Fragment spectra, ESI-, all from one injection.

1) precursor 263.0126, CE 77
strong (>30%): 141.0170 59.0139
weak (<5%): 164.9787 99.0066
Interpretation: Likely salt cluster ion: C6H10O7Na3-. The spectrum may be mixed. RT 6.2 min.

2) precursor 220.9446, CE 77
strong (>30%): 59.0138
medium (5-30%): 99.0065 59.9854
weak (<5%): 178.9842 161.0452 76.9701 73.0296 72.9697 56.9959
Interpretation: Formula candidates: C4H7Cl2O4S- 0.08. The spectrum may be mixed. RT 6.3 min.

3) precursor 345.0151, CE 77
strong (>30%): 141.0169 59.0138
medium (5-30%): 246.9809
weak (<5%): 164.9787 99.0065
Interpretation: Likely salt cluster ion: C8H13O9Na4-. The spectrum may be mixed. RT 6.3 min.

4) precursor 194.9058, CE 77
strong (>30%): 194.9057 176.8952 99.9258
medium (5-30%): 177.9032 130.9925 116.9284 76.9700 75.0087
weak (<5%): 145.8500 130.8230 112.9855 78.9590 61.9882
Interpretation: Likely inorganic or metal-containing ion. RT 6.3 min.

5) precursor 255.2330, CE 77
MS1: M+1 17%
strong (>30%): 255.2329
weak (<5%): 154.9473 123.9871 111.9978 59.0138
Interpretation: Ion formula probably C16H31O2-. RT 6.2 min.

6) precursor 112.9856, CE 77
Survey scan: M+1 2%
strong (>30%): 68.9958 [CF3- (loss of CO2)]
medium (5-30%): 112.9857 [C2F3O2- precursor]
weak (<5%): 85.0295 40.0193
Interpretation: [M-H]- of C2HF3O2, probably Trifluoroacetic acid, O=C(O)C(F)(F)F. Class: Carboxylic acids and derivatives. RT 6.3 min.
Chance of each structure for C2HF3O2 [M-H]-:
- Trifluoroacetic acid, O=C(O)C(F)(F)F (82%)
- not listed (18%)

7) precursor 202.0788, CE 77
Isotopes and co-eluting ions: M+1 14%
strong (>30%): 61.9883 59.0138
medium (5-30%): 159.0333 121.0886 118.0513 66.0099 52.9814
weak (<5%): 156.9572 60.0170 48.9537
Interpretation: Unknown. RT 6.3 min.

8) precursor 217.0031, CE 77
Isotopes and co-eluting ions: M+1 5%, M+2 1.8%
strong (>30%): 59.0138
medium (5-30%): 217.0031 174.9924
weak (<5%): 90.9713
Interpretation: Neutral losses: C2H2O to 174.9924. Fragments with one fitting formula: 59.0138 C2H3O2-. Formula candidates: C4H11O6P2- 0.08. RT 6.3 min.

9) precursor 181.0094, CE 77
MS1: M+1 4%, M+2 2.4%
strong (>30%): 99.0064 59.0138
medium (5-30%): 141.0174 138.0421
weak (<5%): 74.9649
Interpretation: Likely salt cluster ion: C4H7O5Na2-. RT 6.3 min.

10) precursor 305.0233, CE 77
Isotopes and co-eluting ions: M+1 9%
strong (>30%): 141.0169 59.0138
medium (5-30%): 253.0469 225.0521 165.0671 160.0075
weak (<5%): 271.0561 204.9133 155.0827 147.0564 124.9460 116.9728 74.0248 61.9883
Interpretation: Likely salt cluster ion: C8H12O8Na3-. A better scan would help confirm this. RT 6.2 min.

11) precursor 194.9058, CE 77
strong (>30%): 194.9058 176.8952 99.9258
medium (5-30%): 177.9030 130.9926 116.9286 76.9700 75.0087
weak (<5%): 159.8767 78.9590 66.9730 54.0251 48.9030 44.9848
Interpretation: Likely inorganic or metal-containing ion. RT 6.2 min.

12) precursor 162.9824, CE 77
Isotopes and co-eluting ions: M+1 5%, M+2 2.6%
strong (>30%): 118.9926 [C2F5- (loss of CO2)] 61.9883
medium (5-30%): 101.0247 73.0297 72.9931 68.0256
weak (<5%): 156.9822 149.1850 83.0140 71.0552 71.0139 56.9961
Interpretation: Ion formula probably C3F5O2-. RT 6.3 min.

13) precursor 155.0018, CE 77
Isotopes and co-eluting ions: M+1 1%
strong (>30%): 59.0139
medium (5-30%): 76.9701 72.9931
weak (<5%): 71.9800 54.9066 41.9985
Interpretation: Formula candidates: C3H7O5S- 0.79. Top candidate: [M-H]- of C3H8O5S. Under C3H7O5S-: main product ions: 76.9701 CHO2S-, 72.9931 C2HO3-, 59.0139 C2H3O2-. RT 6.2 min.

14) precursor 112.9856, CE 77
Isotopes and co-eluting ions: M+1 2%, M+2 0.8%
strong (>30%): 68.9958 [CF3- (loss of CO2)]
medium (5-30%): 112.9856 [C2F3O2- precursor]
weak (<5%): 85.0295 40.0193
Interpretation: [M-H]- of C2HF3O2, probably Trifluoroacetic acid, O=C(O)C(F)(F)F. RT 6.2 min.
Chance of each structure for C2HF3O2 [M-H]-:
- Trifluoroacetic acid, O=C(O)C(F)(F)F (82%)
- not listed (18%)

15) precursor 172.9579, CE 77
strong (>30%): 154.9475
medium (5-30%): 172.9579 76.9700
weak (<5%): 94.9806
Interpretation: Likely inorganic or metal-containing ion. RT 6.3 min.

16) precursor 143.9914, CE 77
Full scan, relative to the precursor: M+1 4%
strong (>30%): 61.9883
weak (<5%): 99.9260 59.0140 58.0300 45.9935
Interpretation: Likely salt cluster ion: C2H3NO5Na-. RT 6.3 min.

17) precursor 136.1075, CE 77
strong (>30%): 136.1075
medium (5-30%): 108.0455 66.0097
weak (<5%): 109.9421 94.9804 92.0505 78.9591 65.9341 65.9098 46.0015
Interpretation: Not annotated. RT 6.2 min.

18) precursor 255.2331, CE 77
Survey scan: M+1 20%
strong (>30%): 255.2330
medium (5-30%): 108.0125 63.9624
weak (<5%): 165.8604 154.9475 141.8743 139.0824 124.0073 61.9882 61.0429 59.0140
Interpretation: Ion formula probably C16H31O2-. RT 6.3 min.

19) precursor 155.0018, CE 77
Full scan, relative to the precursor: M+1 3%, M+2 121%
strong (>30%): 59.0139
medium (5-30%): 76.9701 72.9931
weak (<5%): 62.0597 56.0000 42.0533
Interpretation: Formula candidates: C3H7O5S- 0.76. Top candidate: [M-H]- of C3H8O5S. Under C3H7O5S-: assigned ions: 76.9701 CHO2S-, 72.9931 C2HO3-, 59.0139 C2H3O2-. RT 6.3 min.

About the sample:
Source: Mus musculus
Mass spectrometer: Thermo orbitrap exploris 240
Time: 2 h
Treatment: 13C-labelled BCAA (Leu, Ile, Val) tracer
Material: differentiated brown adipocytes
Genotype: control (empty vector)
Run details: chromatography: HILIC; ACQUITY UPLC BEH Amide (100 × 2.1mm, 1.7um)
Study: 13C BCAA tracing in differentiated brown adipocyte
